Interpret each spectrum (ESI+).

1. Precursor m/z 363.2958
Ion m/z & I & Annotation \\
179.1416 & 100.0 & C12H19O+ (loss of C11H20O2) \\
123.0793 & 61.2 & C8H11O+ \\
180.1444 & 28.3 &  \\
307.2267 & 27.4 & C19H31O3+ (loss of C4H8) \\
331.2607 & 17.8 & C22H35O2+ (loss of CH4O) \\
137.0979 & 17.4 & C9H13O+ \\
149.0957 & 16.4 & C10H13O+ \\
275.2008 & 15.3 & C18H27O2+ (loss of C5H12O) \\
109.0654 & 15.2 & C7H9O+ \\
107.0852 & 14.8 & C8H11+ \\
109.1016 & 14.7 & C8H13+ \\
119.0844 & 13.0 & C9H11+ \\
105.0690 & 11.9 & C8H9+ \\
124.0851 & 11.3 &  \\
-> Best ion formula, uncertain: C23H39O3+. Retention time: 542 s.

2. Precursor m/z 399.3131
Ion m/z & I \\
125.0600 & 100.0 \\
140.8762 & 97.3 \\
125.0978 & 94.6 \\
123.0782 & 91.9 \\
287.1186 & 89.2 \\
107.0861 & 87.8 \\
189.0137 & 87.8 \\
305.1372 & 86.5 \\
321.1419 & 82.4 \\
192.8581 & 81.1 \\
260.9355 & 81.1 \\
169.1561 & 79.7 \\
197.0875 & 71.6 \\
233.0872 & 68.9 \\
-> Best ion formula, uncertain: C23H43O5+. Another ion of the same compound would help confirm this. Retention time: 442 s.

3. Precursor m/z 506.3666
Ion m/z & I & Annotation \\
104.1058 & 100.0 & C5H14NO+ \\
184.0719 & 48.8 & C5H15NO4P+ \\
506.3603 & 16.2 & precursor \\
447.2315 & 12.5 &  \\
437.1960 & 12.1 &  \\
163.1591 & 10.9 &  \\
151.1460 & 10.2 &  \\
281.1717 & 9.9 &  \\
393.8324 & 9.6 &  \\
401.8387 & 9.6 &  \\
322.1708 & 9.4 &  \\
388.4207 & 8.9 &  \\
265.0999 & 8.7 &  \\
337.1912 & 8.5 &  \\
-> Best ion formula, uncertain: C26H53NO6P+. A better scan would help confirm this. Retention time: 369 s.

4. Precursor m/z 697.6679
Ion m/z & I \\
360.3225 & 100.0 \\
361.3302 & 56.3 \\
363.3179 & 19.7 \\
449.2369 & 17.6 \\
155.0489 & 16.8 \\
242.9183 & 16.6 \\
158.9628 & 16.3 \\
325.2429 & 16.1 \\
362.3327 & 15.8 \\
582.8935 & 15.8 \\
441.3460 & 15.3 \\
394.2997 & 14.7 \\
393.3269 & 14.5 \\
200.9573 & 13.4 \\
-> Best ion formula, uncertain: C44H86N2NaO2+. Another ion of the same compound would help confirm this. Retention time: 551 s.

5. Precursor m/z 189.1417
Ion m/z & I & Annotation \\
149.1214 & 100.0 &  \\
134.0973 & 81.7 & C9H12N+ (loss of C3H5N) \\
150.1229 & 34.9 &  \\
174.1256 & 16.1 &  \\
120.0831 & 13.0 &  \\
102.9525 & 12.6 &  \\
135.0978 & 12.4 &  \\
135.1132 & 11.7 &  \\
145.0862 & 11.3 &  \\
155.0789 & 10.4 &  \\
144.0716 & 9.7 &  \\
176.0985 & 9.7 &  \\
159.0894 & 9.5 &  \\
118.9648 & 9.1 &  \\
-> Likely formula C12H16N2 ([M+H]+, ion C12H17N2+). Retention time: 605 s.

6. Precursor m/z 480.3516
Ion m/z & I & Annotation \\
308.3307 & 100.0 & C21H42N+ (loss of C3H9O6P) \\
326.3451 & 25.5 & C21H44NO+ (loss of C3H7O5P) \\
309.3360 & 15.7 &  \\
251.1635 & 10.9 & C15H23O3+ \\
308.3763 & 10.9 &  \\
454.2920 & 10.8 &  \\
155.0108 & 10.6 &  \\
198.0504 & 10.6 & C5H13NO5P+ \\
221.1225 & 10.6 &  \\
327.3518 & 9.9 &  \\
385.2619 & 9.4 &  \\
289.2175 & 9.1 &  \\
364.1949 & 9.1 &  \\
109.0977 & 8.9 &  \\
-> Best ion formula, uncertain: C24H51NO6P+. A better scan would help confirm this. Retention time: 435 s.

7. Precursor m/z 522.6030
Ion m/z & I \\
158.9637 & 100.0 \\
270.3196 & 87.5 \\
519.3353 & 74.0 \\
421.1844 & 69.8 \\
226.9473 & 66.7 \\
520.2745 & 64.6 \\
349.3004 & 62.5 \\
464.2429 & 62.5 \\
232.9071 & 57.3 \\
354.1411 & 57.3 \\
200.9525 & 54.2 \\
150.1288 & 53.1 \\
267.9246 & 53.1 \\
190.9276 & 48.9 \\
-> Best ion formula, uncertain: C36H76N+. A better scan would help confirm this. Retention time: 721 s.

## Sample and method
Source: Acropora yongei
Mass spectrometer: maXis
Study design: Acropora yongei corals were examined for changes in platelet-activating factor (PAF) and related lipids under tissue growth, shading versus higher UV light, and competitive interactions.
Extract: 70% methanol
Material: coral tissue extract
Method: C18 UPLC, positive ESI, maXis Q-TOF
Data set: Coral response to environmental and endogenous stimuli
Keywords: coral, bleaching, growth, ontogeny
Repository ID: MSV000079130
